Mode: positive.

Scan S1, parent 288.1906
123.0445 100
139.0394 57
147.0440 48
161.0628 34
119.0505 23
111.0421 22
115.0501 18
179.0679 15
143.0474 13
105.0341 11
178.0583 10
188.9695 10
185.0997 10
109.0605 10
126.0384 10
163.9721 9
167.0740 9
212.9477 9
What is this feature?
By mass alone: 115.0501 C4H7N2O2+. No formula scored well. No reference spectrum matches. Elutes at 2.6 min.

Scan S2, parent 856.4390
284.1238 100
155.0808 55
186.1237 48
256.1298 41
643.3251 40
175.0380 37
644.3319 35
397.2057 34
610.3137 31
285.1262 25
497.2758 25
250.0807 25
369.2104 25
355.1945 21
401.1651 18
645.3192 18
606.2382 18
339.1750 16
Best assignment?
No formula scored well. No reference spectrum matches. Elutes at 3.0 min.

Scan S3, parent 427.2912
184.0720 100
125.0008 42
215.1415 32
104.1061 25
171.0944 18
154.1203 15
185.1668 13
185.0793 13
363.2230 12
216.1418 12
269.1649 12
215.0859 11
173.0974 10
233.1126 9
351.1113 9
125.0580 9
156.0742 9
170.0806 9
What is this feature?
By mass alone: 104.1061 C5H14NO+. No formula scored well. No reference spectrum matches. Elutes at 3.0 min.

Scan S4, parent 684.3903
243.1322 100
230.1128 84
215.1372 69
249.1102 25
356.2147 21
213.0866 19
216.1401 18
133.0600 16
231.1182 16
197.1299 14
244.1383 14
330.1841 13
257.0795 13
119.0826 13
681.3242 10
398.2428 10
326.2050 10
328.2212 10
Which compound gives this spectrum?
Ion C31H54N7O10+, likely [M+H]+ of C31H53N7O10; structure open. Likely class: Carboxylic acids and derivatives. This scan alone may not settle the call. Elutes at 3.0 min.
Peak formulas, by exact mass: 398.2428 = C23H32N3O3+; 356.2147 = C12H30N5O7+; 330.1841 = C23H24NO+; 249.1102 = C10H13N6O2+; 230.1128 = C9H16N3O4+; 213.0866 = C9H13N2O4+; 133.0600 = C4H9N2O3+

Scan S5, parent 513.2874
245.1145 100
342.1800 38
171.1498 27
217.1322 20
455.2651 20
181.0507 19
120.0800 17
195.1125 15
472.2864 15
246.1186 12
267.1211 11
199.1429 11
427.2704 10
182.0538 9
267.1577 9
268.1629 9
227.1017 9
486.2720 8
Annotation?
By mass alone: 171.1498 C9H19N2O+, 120.0800 C8H10N+. No formula scored well. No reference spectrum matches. Elutes at 3.5 min.

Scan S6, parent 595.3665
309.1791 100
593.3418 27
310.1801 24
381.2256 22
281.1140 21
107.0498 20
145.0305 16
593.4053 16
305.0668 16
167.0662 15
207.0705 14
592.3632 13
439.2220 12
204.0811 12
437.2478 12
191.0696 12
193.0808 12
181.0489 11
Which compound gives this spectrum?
By mass alone: 107.0498 C7H7O+. No formula scored well. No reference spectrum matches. Elutes at 4.2 min.

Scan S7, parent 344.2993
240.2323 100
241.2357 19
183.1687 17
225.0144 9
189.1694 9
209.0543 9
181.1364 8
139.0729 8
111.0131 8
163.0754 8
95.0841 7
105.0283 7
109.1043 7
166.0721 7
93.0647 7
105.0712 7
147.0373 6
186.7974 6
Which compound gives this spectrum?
Ion formula probably C19H39N2O3+. The selected precursor is its M+1 isotope peak. Elutes at 4.6 min.

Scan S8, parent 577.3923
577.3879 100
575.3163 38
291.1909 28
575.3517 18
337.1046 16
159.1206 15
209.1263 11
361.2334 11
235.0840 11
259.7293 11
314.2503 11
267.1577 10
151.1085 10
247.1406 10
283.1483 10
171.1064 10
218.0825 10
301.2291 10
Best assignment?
No formula scored well. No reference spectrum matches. Elutes at 5.6 min.

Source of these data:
Study organism: Homo sapiens
Acquired on: maXis
Study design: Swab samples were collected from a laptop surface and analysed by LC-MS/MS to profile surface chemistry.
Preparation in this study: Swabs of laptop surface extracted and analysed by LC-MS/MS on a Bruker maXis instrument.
Material: laptop surface swab
Setting: laptop surface
Project: laptop v3
Accession: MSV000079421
